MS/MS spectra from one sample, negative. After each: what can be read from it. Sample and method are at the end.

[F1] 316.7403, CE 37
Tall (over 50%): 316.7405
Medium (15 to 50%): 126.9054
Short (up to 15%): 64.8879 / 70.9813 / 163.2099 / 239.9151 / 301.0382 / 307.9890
Reads as inorganic or metal-containing ion. Estimated probability 0.65. It comes off at 54.4 min.

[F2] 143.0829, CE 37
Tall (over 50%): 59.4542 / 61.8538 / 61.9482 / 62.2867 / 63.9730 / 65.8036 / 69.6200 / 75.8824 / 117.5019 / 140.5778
Best ion formula, uncertain: C6H11N2O2-. Much of the strong signal is not assigned to this ion. It comes off at 54.4 min.

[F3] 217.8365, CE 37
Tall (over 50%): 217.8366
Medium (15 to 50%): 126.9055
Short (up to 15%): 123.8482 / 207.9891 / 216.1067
Reads as inorganic or metal-containing ion. Estimated probability 0.65. It comes off at 54.9 min.

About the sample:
Organism or sample type: Mus musculus
Acquired on: Thermo Q Exactive Plus Orbitrap
Preparation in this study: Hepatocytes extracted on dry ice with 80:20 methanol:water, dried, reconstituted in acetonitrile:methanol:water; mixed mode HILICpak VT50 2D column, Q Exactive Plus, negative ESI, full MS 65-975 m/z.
Time: 60 min after glutamine
Genotype: wild type
Treatment: 5 mM glutamine resupply after glutamine-free medium
Material: primary hepatocytes
Sample: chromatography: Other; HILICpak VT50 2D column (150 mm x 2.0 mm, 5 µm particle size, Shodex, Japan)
Study: GLS2KO vs WT mouse hepatocytes
